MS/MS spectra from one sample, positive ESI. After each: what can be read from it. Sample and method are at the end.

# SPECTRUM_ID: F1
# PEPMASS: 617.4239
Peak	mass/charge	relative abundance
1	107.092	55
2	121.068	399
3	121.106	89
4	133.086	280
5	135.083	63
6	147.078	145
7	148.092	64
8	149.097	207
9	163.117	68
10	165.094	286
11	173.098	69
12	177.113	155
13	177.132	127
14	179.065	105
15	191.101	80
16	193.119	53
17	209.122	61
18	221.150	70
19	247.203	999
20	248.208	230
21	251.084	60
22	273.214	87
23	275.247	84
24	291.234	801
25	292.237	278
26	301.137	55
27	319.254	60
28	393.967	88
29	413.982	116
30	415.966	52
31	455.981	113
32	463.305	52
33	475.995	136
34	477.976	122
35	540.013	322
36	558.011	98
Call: Tentatively Nonoxynol-9, CCCCCCCCCc1ccc(OCCOCCOCCOCCOCCOCCOCCOCCOCCO)cc1 (C33H60O10, [M+H]+). Retention 418 s.

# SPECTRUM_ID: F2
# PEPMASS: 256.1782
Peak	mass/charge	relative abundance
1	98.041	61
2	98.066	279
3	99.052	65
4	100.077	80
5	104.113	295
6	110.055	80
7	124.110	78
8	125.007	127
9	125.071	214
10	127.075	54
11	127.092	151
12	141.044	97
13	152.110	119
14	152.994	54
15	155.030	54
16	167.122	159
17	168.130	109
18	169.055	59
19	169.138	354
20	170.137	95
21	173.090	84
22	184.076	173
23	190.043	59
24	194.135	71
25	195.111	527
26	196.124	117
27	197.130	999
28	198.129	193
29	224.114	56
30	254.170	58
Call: Tentative composition C11H22N5O2+. A better scan would help confirm this. Much of the strong signal is not assigned to this ion. Retention 29 s.

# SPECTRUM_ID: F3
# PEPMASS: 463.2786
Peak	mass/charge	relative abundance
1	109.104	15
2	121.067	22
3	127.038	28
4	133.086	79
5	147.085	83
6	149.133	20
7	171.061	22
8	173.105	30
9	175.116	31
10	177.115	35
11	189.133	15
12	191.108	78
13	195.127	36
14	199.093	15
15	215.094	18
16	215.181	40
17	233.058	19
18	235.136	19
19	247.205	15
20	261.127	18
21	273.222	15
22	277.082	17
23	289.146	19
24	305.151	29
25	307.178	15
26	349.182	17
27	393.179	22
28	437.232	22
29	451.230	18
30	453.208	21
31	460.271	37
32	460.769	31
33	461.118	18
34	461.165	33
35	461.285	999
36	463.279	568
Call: Tentative composition C23H44O7P+. Another ion of the same compound would help confirm this. Much of the strong signal is not assigned to this ion. Retention 366 s.

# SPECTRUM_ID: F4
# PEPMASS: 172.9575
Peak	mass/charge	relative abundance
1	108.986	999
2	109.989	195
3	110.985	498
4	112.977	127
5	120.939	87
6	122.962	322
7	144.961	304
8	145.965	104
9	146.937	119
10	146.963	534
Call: Reads as inorganic or metal-containing ion. Retention 249 s.

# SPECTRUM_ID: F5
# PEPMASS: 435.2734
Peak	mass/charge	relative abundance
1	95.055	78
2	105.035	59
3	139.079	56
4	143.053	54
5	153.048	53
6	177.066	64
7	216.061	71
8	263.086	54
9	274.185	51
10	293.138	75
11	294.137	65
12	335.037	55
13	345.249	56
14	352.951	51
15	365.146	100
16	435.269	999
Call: Tentative composition C23H40NaO6+. Another ion of the same compound would help confirm this. Retention 299 s.

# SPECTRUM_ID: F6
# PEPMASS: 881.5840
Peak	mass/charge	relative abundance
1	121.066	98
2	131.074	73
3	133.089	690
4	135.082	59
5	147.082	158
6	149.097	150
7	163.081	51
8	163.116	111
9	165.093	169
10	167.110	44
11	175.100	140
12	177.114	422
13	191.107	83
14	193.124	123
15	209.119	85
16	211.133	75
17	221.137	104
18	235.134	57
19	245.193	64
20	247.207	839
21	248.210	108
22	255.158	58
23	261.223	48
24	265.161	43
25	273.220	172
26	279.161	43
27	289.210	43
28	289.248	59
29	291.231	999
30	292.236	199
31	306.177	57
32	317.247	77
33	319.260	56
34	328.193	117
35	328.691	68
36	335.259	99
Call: [M+H]+ of C45H84O16; a weak lead is CCCCCCCCCc1ccc(OCCOCCOCCOCCOCCOCCOCCOCCOCCOCCOCCOCCOCCOCCOCCO)cc1 or something close to it. Retention 393 s.
Chance of each structure for C45H84O16 [M+H]+: CCCCCCCCCc1ccc(OCCOCCOCCOCCOCCOCCOCCOCCOCCOCCOCCOCCOCCOCCOCCO)cc1 (0.40); other (0.60)
Annotated peaks: m/z 335.259 C21H35O3+; m/z 319.260 C21H35O2+; m/z 317.247 C21H33O2+; m/z 291.231 C19H31O2+; m/z 273.220 C19H29O+; m/z 261.223 C18H29O+; m/z 255.158 C14H23O4+; m/z 247.207 C17H27O+; m/z 235.134 C14H19O3+; m/z 221.137 C10H21O5+; m/z 211.133 C12H19O3+; m/z 191.107 C12H15O2+; m/z 149.097 C10H13O+; m/z 121.066 C8H9O+

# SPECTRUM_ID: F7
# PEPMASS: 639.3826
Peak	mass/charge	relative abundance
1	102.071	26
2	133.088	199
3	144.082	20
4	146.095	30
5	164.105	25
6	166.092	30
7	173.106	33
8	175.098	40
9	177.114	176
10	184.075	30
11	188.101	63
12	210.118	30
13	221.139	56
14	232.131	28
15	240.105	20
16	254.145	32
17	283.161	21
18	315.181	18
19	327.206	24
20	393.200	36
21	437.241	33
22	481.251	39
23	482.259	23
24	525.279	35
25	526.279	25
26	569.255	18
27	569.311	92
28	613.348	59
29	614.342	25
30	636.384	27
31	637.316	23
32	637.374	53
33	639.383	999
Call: Tentative composition C36H56NaO8+. Another ion of the same compound would help confirm this. Retention 356 s.

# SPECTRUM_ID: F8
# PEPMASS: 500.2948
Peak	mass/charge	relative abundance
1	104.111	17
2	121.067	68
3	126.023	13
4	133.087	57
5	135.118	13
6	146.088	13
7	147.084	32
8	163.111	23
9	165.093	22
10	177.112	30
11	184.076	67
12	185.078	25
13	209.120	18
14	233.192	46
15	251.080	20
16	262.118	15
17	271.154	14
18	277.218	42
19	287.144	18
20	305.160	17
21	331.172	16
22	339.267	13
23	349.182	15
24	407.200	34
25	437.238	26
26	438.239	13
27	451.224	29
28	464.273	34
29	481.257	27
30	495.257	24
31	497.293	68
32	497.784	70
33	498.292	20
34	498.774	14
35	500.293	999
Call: Losses from the precursor: 2 H2O to 464.273. Small ions: 135.118 C10H15+. No formula scored well. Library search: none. Retention 369 s.

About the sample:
Source given for the study: animalia
MS platform: maXis
Preparation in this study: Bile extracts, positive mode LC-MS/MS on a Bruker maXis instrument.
Method: positive mode LC-MS/MS, maXis
Material: bile
Data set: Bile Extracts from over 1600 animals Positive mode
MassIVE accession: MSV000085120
